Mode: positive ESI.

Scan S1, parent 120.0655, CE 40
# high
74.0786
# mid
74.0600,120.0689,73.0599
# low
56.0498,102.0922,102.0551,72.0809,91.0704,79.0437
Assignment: The ion is C4H10NO3+. The spectrum may be mixed. RT = 13.5 min

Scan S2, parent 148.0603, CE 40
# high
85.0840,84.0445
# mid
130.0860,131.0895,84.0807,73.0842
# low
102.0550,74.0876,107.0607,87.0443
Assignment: The ion is C5H10NO4+. Much of the strong signal is not assigned to this ion. The spectrum may be mixed. RT = 13.5 min

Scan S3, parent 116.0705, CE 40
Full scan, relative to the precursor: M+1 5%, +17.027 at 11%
# high
72.0808 [C4H10N+]
# low
55.0546 [C4H7+],58.0654
Assignment: The ion is C5H10NO2+. RT = 13.5 min

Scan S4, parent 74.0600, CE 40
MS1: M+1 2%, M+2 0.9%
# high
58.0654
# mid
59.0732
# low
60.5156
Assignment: The ion is C3H8NO+. RT = 13.6 min

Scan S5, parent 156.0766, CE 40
# high
60.0568,109.0633 [C5H7N3+•],110.0714 [C5H8N3+ histidine immonium],58.0654 [C3H8N+]
# mid
138.0484,63.0176,97.0761 [C5H9N2+],107.0653,87.0917
# low
114.0664 [C4H8N3O+]
Assignment: [M+H]+ of C6H9N3O2, probably histidine, NC(Cc1c[nH]cn1)C(=O)O. Class: Carboxylic acids and derivatives. The spectrum may be mixed. RT = 13.6 min.
Candidates for C6H9N3O2 [M+H]+, with the chance of each: histidine, NC(Cc1c[nH]cn1)C(=O)O: 82%; none of these: 18%

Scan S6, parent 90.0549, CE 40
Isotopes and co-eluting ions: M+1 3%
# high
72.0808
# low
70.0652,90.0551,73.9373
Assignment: The ion is C3H8NO2+. Much of the strong signal is not assigned to this ion. RT = 13.6 min

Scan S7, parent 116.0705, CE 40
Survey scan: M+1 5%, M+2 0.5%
# high
70.0652 [C4H8N+]
# mid
116.0706 [C5H10NO2+ (precursor)]
# low
58.0655
Assignment: [M+H]+ of C5H9NO2; probably Proline, O=C(O)C1CCCN1 or a near isomer. RT = 13.7 min.
Candidates for C5H9NO2 [M+H]+, with the chance of each: Proline, O=C(O)C1CCCN1: 49%; none of these: 51%

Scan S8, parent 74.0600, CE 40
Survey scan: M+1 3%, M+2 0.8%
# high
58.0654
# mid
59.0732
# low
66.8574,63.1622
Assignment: The ion is C3H8NO+. RT = 13.8 min

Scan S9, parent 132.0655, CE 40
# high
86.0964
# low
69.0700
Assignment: The ion is C5H10NO3+. This scan alone may not settle the call. Much of the strong signal is not assigned to this ion. The spectrum may be mixed. RT = 13.8 min

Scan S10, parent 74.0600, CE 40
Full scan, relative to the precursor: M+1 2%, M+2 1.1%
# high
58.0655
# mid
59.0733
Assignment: The ion is C3H8NO+. RT = 14.0 min

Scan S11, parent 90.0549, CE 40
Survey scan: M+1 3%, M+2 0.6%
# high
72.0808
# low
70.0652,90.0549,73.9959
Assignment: The ion is C3H8NO2+. Much of the strong signal is not assigned to this ion. RT = 14.0 min

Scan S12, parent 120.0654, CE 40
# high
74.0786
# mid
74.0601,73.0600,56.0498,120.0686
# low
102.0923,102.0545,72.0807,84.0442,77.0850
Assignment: The ion is C4H10NO3+. The spectrum may be mixed. RT = 14.1 min

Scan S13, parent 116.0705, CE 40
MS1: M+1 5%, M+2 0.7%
# high
70.0652 [C4H8N+]
# mid
116.0706 [C5H10NO2+ (precursor)]
# low
58.0655
Assignment: [M+H]+ of C5H9NO2; probably Proline, O=C(O)C1CCCN1 or a near isomer. Class: Carboxylic acids and derivatives. RT = 14.1 min.
Candidates for C5H9NO2 [M+H]+, with the chance of each: Proline, O=C(O)C1CCCN1: 49%; none of these: 51%

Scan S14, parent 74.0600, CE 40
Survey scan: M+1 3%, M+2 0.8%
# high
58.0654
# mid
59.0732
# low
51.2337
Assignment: The ion is C3H8NO+. RT = 14.2 min

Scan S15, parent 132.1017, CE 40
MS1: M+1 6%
# high
86.0964 [C5H12N+]
# low
69.0700 [C5H9+],132.1019 [C6H14NO2+ (precursor)],79.9062
Assignment: Likely formula C6H13NO2 ([M+H]+, ion C6H14NO2+). RT = 14.2 min.
Candidates for C6H13NO2 [M+H]+, with the chance of each: Leucine, CC(C)CC(N)C(=O)O: 34%; Isoleucine, CCC(C)C(N)C(=O)O: 8%; Norleucine, CCCCC(N)C(=O)O: 4%; none of these: 54%

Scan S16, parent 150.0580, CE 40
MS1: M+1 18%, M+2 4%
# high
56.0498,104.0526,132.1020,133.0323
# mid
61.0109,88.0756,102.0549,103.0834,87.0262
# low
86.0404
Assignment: Mass differences fit NH3 to 133.0323, CH2O2 to 104.0526, CH4S to 102.0549. Fragments with one fitting formula: 102.0549 C4H8NO2+, 88.0756 C4H10NO+, 56.0498 C3H6N+. No confident formula. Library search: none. RT = 14.2 min

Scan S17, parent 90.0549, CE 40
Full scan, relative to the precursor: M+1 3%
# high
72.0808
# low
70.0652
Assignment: The ion is C3H8NO2+. Much of the strong signal is not assigned to this ion. RT = 14.2 min

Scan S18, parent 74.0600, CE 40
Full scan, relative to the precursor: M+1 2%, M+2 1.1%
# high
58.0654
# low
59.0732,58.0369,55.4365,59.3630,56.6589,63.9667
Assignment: The ion is C3H8NO+. RT = 14.4 min

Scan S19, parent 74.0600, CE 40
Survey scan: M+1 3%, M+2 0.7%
# high
56.0498 [C3H6N+],74.0601 [C3H8NO+ (precursor)],57.0338 [C3H5O+]
# low
57.0702
Assignment: [M+H]+ of C3H7NO; best candidate, uncertain: Aminoacetone, CC(=O)CN. RT = 14.4 min.
Candidates for C3H7NO [M+H]+, with the chance of each: Aminoacetone, CC(=O)CN: 52%; none of these: 48%

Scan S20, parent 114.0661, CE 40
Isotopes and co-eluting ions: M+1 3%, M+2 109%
# high
114.0662 [C4H8N3O+ (precursor)]
# low
86.0712 [C3H8N3+],79.0543,68.0494,72.0446 [C3H6NO+],107.8614
Assignment: Likely formula C4H7N3O ([M+H]+, ion C4H8N3O+). RT = 14.4 min.
Candidates for C4H7N3O [M+H]+, with the chance of each: Creatinine, Cn1cc(O)nc1N: 24%; none of these: 76%

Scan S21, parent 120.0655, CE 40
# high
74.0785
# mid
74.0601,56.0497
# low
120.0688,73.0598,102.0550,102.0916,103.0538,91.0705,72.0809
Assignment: The ion is C4H10NO3+. The spectrum may be mixed. RT = 14.5 min

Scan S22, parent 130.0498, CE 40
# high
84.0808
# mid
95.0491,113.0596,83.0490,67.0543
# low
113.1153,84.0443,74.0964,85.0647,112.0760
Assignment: Best ion formula, uncertain: C5H8NO3+. The call may need more than this one scan. The spectrum may be mixed. RT = 14.5 min

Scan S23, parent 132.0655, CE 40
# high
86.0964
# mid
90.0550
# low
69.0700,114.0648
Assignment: Likely formula C5H9NO3 ([M+H]+, ion C5H10NO3+). Much of the strong signal is not assigned to this ion. The spectrum may be mixed. RT = 14.5 min

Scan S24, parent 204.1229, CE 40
# high
85.0284 [C4H5O2+],113.1154
# mid
112.1120 [C7H14N+],130.1424,129.1386
# low
60.0810 [C3H10N+],84.0808 [C5H10N+],204.1229 [C9H18NO4+ (precursor)],145.0493 [C6H9O4+],58.0653 [C3H8N+]
Assignment: Tentatively Acetylcarnitine, CC(=O)OC(CC(=O)O)C[N+](C)(C)C or a related isomer (C9H18NO4, [M]+). The spectrum may be mixed. RT = 14.6 min.
Candidates for C9H18NO4 [M+H]+, with the chance of each: Acetylcarnitine, CC(=O)OC(CC(=O)O)C[N+](C)(C)C: 30%; none of these: 70%

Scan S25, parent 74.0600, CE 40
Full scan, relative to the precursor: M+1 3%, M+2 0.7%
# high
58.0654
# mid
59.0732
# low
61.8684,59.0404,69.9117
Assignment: The ion is C3H8NO+. RT = 14.6 min

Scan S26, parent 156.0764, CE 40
# high
58.0655 [C3H8N+],60.0568,110.0712 [C5H8N3+ histidine immonium],109.0634 [C5H7N3+•]
# mid
97.0761 [C5H9N2+],63.0176,138.0486,87.0916,107.0655,114.0662 [C4H8N3O+]
Assignment: [M+H]+ of C6H9N3O2, probably histidine, NC(Cc1c[nH]cn1)C(=O)O. Class: Carboxylic acids and derivatives. The spectrum may be mixed. RT = 14.6 min.
Candidates for C6H9N3O2 [M+H]+, with the chance of each: histidine, NC(Cc1c[nH]cn1)C(=O)O: 81%; none of these: 19%

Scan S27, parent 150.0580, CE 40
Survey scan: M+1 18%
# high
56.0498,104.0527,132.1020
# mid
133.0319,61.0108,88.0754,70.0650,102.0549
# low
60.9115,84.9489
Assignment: Mass differences fit NH3 to 133.0319, CH2O2 to 104.0527, CH4S to 102.0549. Fragments with one fitting formula: 102.0549 C4H8NO2+, 88.0754 C4H10NO+, 70.0650 C4H8N+, 56.0498 C3H6N+. No confident formula. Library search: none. RT = 14.6 min

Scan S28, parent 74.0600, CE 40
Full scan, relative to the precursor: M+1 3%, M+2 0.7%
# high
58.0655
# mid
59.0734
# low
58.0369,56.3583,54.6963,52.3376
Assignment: The ion is C3H8NO+. RT = 14.8 min

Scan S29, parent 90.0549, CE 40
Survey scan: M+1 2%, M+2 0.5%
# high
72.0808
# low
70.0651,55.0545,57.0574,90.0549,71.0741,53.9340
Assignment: The ion is C3H8NO2+. Much of the strong signal is not assigned to this ion. RT = 14.9 min

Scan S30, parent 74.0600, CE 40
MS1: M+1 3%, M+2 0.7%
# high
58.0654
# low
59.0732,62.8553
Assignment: The ion is C3H8NO+. RT = 15.0 min

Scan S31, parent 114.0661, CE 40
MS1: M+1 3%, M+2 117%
# high
114.0662 [C4H8N3O+ (precursor)]
# low
86.0712 [C3H8N3+],68.0495,69.0701,79.0543,90.0289,72.0444 [C3H6NO+]
Assignment: Tentatively Creatinine, CN1CC(=O)NC1=N or a related isomer (C4H7N3O, [M+H]+). Class: Carboxylic acids and derivatives. RT = 15.0 min.
Candidates, with the chance of each: Creatinine, CN1CC(=O)NC1=N as [M+H]+: 27%; Creatine, CN(CC(=O)O)C(=N)N as [M+H-H2O]+: 7%; none of these: 66%

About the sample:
Species: Mus musculus
MS platform: Thermo Q Exactive Orbitrap
Study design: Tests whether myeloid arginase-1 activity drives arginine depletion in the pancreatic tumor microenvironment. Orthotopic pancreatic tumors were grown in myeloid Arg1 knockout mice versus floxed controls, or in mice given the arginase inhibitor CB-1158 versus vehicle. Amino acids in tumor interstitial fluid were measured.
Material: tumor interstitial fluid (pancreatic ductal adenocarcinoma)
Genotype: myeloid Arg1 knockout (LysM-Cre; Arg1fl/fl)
Sample metadata: chromatography: HILIC; XBridge Amide (100 x 4.6mm,3.5um)
Title: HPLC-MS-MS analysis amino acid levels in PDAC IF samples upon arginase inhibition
